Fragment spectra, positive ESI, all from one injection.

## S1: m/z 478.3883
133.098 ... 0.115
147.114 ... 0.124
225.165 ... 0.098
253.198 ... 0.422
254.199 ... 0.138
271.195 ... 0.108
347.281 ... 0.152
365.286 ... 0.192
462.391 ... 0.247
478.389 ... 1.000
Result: Ion formula probably C29H52NO4+. Elutes at 4.5 min.

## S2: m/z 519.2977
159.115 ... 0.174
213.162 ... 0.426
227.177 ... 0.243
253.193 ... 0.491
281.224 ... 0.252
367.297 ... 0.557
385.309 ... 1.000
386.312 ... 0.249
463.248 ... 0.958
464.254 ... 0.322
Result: The ion is C26H47O8S+. Elutes at 4.6 min.

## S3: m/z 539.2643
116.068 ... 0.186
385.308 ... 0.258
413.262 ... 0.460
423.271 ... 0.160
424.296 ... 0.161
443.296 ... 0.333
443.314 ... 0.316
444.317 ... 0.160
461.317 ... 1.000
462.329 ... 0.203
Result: The ion is C26H44NaO8S+. This scan alone may not settle the call. Elutes at 4.6 min.

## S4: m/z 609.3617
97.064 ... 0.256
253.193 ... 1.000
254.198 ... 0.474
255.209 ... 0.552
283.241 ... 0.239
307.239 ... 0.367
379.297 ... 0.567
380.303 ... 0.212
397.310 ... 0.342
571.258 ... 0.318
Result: Ion formula probably C33H53O10+. Elutes at 4.6 min.
Assigned peaks: 97.064 = C6H9O+; 253.193 = C19H25+; 255.209 = C19H27+; 283.241 = C21H31+; 307.239 = C23H31+; 379.297 = C27H39O+; 397.310 = C27H41O2+

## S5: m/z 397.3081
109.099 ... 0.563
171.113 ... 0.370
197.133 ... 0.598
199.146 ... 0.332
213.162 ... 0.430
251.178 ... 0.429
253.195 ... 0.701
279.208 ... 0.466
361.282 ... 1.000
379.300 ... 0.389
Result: Ion formula probably C27H41O2+. Elutes at 4.6 min.

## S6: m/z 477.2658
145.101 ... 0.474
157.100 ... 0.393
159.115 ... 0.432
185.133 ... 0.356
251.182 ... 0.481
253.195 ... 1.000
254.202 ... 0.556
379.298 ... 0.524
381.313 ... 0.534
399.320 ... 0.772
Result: Ion formula probably C27H41O5S+. Another ion of the same compound would help confirm this. Elutes at 4.6 min.
Assigned peaks: 145.101 = C11H13+; 157.100 = C12H13+; 159.115 = C12H15+; 185.133 = C14H17+; 251.182 = C16H27S+; 253.195 = C19H25+; 379.298 = C27H39O+ loss of H2O4S; 381.313 = C27H41O+ loss of O4S

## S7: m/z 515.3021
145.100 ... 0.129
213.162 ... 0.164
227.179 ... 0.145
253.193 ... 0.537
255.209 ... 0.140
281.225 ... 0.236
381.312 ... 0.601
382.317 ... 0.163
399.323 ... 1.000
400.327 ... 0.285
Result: The ion is C27H47O7S+. Some main peaks are unassigned, so the spectrum may be mixed. Elutes at 4.7 min.

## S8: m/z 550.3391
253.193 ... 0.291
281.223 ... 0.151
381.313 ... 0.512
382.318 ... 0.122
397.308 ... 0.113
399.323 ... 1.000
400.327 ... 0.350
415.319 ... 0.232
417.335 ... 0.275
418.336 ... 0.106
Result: The ion is C27H52NO8S+. Elutes at 4.7 min.

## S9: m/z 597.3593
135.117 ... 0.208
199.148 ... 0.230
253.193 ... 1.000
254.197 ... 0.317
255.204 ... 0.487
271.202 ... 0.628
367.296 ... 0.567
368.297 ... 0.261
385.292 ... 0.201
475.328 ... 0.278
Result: By mass alone: 135.117 C10H15+. Formula: undetermined. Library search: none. Elutes at 4.9 min.

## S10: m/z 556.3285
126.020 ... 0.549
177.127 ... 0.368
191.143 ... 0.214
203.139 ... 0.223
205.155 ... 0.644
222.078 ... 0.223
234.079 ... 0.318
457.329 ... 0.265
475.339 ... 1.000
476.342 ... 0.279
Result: Ion formula probably C29H50NO7S+. Likely class: Steroids and steroid derivatives. Elutes at 5.0 min.
Assigned peaks: 126.020 = C2H8NO3S+; 177.127 = C12H17O+; 191.143 = C13H19O+; 222.078 = C8H16NO4S+; 234.079 = C9H16NO4S+; 457.329 = C29H45O4+ loss of H5NO3S; 475.339 = C29H47O5+ loss of H3NO2S

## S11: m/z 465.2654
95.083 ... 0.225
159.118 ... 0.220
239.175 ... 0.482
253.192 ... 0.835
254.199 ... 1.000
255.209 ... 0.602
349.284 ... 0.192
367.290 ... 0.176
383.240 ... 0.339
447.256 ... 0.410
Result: Ion C26H41O5S+, likely [M+H-2H2O]+ of C26H44O7S; structure open. Likely class: Steroids and steroid derivatives. This scan alone may not settle the call. Elutes at 5.0 min.
Chance of each structure for C26H44O7S [M+H-2H2O]+: CC(CCC(=O)OCCS(=O)(=O)O)C1CCC2C3C(O)CC4CC(O)CCC4(C)C3CCC12C (in silico): 0.12; CCOC(=O)CCC(C)C1CCC2C3C(O)CC4CC(OS(=O)(=O)O)CCC4(C)C3CCC12C (in silico): 0.04; CCC1C(O)C2C3CCC(C(C)CCC(=O)OS(=O)(=O)O)C3(C)CCC2C2(C)CCC(O)CC12: 0.03; none of these: 0.81
Assigned peaks: 159.118 = C12H15+; 253.192 = C19H25+; 255.209 = C19H27+; 383.240 = C25H35OS+ loss of CH6O4; 447.256 = C26H39O4S+ loss of H2O

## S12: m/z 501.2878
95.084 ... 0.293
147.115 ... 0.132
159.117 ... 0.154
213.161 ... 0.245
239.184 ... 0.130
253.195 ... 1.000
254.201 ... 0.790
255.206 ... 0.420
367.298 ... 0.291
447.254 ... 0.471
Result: Ion formula probably C26H45O7S+. Elutes at 5.0 min.
Assigned peaks: 95.084 = C7H11+; 147.115 = C11H15+; 159.117 = C12H15+; 239.184 = C15H27S+; 253.195 = C19H25+; 447.254 = C26H39O4S+ loss of 3 H2O

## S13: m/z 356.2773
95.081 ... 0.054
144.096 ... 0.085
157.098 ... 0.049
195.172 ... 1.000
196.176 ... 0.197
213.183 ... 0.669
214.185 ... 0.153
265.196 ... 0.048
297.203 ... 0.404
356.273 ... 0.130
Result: Ion formula probably C20H38NO4+. This scan alone may not settle the call. Some main peaks are unassigned, so the spectrum may be mixed. Elutes at 5.1 min.

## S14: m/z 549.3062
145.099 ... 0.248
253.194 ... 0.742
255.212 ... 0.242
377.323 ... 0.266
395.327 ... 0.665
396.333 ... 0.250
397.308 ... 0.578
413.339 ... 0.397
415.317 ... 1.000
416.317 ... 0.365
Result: Ion C27H49O9S+, likely [M+H]+ of C27H48O9S; structure open. This scan alone may not settle the call. Elutes at 5.1 min.
Chance of each structure for C27H48O9S [M+H]+: 5beta-scymnol sulfate, CC(CCC(O)C(CO)COS(=O)(=O)O)C1CCC2C3C(O)CC4CC(O)CCC4(C)C3CC(O)C12C: 0.31; CC(CO)C(CCC(C)C1CCC2C3C(O)CC4CC(O)C(O)CC4(C)C3CC(O)C12C)OS(=O)(=O)O: 0.16; none of these: 0.53
Assigned peaks: 253.194 = C19H25+

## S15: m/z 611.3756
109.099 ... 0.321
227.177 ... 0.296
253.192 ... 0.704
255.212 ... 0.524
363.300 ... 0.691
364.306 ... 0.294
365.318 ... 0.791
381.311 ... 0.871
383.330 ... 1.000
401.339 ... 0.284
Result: Ion formula probably C33H55O10+. Elutes at 5.2 min.
Assigned peaks: 227.177 = C17H23+; 255.212 = C19H27+; 365.318 = C27H41+; 381.311 = C27H41O+; 383.330 = C27H43O+; 401.339 = C27H45O2+

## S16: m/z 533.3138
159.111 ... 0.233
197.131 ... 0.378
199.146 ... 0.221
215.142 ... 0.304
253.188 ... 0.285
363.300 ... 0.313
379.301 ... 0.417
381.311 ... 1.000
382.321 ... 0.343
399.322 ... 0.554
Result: The ion is C27H49O8S+. Some main peaks are unassigned, so the spectrum may be mixed. Elutes at 5.2 min.

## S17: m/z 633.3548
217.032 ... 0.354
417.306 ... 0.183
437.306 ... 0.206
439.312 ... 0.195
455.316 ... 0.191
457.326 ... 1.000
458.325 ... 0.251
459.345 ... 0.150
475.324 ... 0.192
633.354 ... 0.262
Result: Ion formula probably C33H54NaO10+. This scan alone may not settle the call. Elutes at 5.2 min.
Assigned peaks: 457.326 = C27H46NaO4+ loss of C6H8O6; 633.354 = C33H54NaO10+ (precursor)

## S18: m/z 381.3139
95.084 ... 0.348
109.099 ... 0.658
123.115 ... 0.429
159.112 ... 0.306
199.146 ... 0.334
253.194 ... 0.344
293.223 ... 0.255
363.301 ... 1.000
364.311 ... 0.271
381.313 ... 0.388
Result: Ion formula probably C27H41O+. Elutes at 5.3 min.
Assigned peaks: 95.084 = C7H11+; 109.099 = C8H13+; 253.194 = C19H25+ loss of C8H16O; 293.223 = C22H29+ loss of C5H12O; 363.301 = C27H39+ loss of H2O; 381.313 = C27H41O+ (precursor)

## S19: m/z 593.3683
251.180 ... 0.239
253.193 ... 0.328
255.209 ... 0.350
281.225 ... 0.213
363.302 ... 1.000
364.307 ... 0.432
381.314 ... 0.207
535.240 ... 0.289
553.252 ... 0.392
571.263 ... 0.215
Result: Ion formula probably C33H53O9+. Elutes at 5.3 min.
Assigned peaks: 251.180 = C19H23+; 253.193 = C19H25+; 255.209 = C19H27+; 281.225 = C21H29+; 363.302 = C27H39+; 381.314 = C27H41O+

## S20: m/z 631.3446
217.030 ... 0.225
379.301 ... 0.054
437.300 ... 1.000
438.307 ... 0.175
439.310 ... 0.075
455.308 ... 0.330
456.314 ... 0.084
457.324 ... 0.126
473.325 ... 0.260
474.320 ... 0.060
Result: Ion C33H52NaO10+, likely [M+Na]+ of C33H52O10; structure open. Elutes at 5.4 min.
Assigned peaks: 217.030 = C6H10NaO7+; 379.301 = C27H39O+; 455.308 = C27H44NaO4+ loss of C6H8O6; 457.324 = C27H46NaO4+ loss of C6H6O6

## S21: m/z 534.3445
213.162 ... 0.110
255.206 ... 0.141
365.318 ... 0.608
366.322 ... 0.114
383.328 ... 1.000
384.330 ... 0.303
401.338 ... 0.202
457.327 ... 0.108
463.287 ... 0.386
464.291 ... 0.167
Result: Ion formula probably C27H52NO7S+. Elutes at 5.4 min.

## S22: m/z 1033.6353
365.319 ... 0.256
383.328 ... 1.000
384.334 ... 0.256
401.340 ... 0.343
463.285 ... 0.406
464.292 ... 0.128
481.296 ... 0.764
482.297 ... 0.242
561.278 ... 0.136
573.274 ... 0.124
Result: Ion formula probably C54H97O14S2+. Elutes at 5.5 min.
Assigned peaks: 365.319 = C27H41+; 383.328 = C27H43O+; 401.340 = C27H45O2+

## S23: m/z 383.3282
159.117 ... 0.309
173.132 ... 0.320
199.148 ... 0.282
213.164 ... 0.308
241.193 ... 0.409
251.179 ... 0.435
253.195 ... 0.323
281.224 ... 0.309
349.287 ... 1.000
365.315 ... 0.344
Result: The ion is C27H43O+. Likely class: Steroids and steroid derivatives. This scan alone may not settle the call. Elutes at 5.5 min.
Chance of each structure for C27H46O3 [M+H-2H2O]+: CC(C)=CCCC(C)C1CCC2C3C(O)CC4CC(O)CCC4(C)C3CC(O)C12C: 0.27; none of these: 0.73
Assigned peaks: 159.117 = C12H15+; 173.132 = C13H17+; 199.148 = C15H19+ loss of C12H24O; 213.164 = C16H21+ loss of C11H22O; 241.193 = C18H25+ loss of C9H18O; 253.195 = C19H25+ loss of C8H18O; 281.224 = C21H29+ loss of C6H14O; 349.287 = C26H37+ loss of CH6O

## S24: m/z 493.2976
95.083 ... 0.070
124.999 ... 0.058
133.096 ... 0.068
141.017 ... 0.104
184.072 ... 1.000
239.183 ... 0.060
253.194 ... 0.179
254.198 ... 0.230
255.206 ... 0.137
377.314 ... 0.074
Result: By mass alone: 133.096 C5H13N2O2+. Formula: undetermined. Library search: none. Elutes at 5.5 min.

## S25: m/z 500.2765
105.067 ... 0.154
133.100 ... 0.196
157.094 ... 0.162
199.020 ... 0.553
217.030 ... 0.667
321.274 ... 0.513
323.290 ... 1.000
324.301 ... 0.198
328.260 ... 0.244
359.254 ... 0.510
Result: The ion is C25H43NO7P+. This scan alone may not settle the call. Elutes at 5.5 min.

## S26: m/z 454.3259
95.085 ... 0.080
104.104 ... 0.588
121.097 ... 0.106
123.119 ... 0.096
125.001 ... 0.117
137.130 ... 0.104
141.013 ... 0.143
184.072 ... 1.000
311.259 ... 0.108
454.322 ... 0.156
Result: A weak lead: LPC O-14:0, C22H48NO6P, [M+H]+. Elutes at 5.5 min.
Assigned peaks: 95.085 = C7H11+; 125.001 = C2H6O4P+; 184.072 = C5H15NO4P+; 311.259 = C19H35O3+ loss of C3H14NO3P

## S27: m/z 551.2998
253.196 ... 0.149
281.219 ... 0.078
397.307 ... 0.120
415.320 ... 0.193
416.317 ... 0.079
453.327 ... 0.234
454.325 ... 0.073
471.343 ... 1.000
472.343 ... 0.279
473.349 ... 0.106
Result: Ion formula probably C28H48NaO7S+. Likely class: Steroids and steroid derivatives. Elutes at 5.5 min.
Assigned peaks: 471.343 = C28H48NaO4+ loss of SO3

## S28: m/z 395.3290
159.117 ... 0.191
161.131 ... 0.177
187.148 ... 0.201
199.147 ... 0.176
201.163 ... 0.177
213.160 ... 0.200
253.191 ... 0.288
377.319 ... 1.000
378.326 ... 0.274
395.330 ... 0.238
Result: Ion formula probably C28H43O+. Likely class: Steroids and steroid derivatives. Elutes at 5.6 min.
Assigned peaks: 159.117 = C12H15+; 161.131 = C12H17+; 187.148 = C14H19+; 199.147 = C15H19+ loss of C13H24O; 201.163 = C15H21+ loss of C13H22O; 377.319 = C28H41+ loss of H2O; 395.330 = C28H43O+ (precursor)

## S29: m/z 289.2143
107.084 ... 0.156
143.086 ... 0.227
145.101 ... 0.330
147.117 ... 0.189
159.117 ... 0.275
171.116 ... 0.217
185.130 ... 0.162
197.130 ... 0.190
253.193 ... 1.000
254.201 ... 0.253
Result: Precursor loses 2 H2O to 253.193. Tentative formulas, best first: C19H29O2+ (score 0.89, explains 71%). Top candidate: [M+H]+ of C19H28O2. Under C19H29O2+: fragments: 253.193 C19H25+, 171.116 C13H15+, 159.117 C12H15+, 147.117 C11H15+, 145.101 C11H13+, 143.086 C11H11+, 107.084 C8H11+. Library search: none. Elutes at 5.6 min.

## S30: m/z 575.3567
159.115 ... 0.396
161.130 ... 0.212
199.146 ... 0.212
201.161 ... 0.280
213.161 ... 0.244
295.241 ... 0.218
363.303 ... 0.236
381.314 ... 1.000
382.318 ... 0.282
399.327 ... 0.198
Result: Ion formula probably C33H51O8+. This scan alone may not settle the call. Elutes at 5.7 min.
Assigned peaks: 159.115 = C12H15+; 295.241 = C22H31+; 363.303 = C27H39+; 381.314 = C27H41O+ loss of C6H10O7; 399.327 = C27H43O2+ loss of C6H8O6

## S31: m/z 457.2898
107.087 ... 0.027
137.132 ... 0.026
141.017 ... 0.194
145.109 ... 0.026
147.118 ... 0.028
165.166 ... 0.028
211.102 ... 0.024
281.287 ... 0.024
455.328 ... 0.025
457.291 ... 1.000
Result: Ion formula probably C28H41O5+. This scan alone may not settle the call. Elutes at 5.7 min.

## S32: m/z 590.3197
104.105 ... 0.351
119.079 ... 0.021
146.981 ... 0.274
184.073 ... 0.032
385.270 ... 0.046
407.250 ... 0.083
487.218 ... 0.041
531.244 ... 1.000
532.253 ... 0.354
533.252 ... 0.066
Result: A weak lead: LPC 22:6, C30H50NO7P, [M+Na]+. Elutes at 5.8 min.
Assigned peaks: 146.981 = C2H5NaO4P+; 487.218 = C25H37NaO6P+ loss of C5H13NO; 531.244 = C27H41NaO7P+ loss of C3H9N

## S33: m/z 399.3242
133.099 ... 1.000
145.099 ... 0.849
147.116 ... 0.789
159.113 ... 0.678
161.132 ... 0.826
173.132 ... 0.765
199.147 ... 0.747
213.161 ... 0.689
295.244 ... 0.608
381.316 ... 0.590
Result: Ion formula probably C27H43O2+. Elutes at 5.8 min.
Assigned peaks: 147.116 = C11H15+; 161.132 = C12H17+; 173.132 = C13H17+; 199.147 = C15H19+; 295.244 = C22H31+ loss of C5H12O2; 381.316 = C27H41O+ loss of H2O

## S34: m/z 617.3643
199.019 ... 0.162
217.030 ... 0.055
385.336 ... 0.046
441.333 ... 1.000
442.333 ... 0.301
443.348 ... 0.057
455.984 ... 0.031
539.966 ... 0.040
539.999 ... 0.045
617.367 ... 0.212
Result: Ion C33H54NaO9+, likely [M+Na]+ of C33H54O9; structure open. Elutes at 6.0 min.
Assigned peaks: 441.333 = C27H46NaO3+ loss of C6H8O6; 617.367 = C33H54NaO9+ (precursor)

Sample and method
Source given for the study: animalia
Instrument: maXis
Preparation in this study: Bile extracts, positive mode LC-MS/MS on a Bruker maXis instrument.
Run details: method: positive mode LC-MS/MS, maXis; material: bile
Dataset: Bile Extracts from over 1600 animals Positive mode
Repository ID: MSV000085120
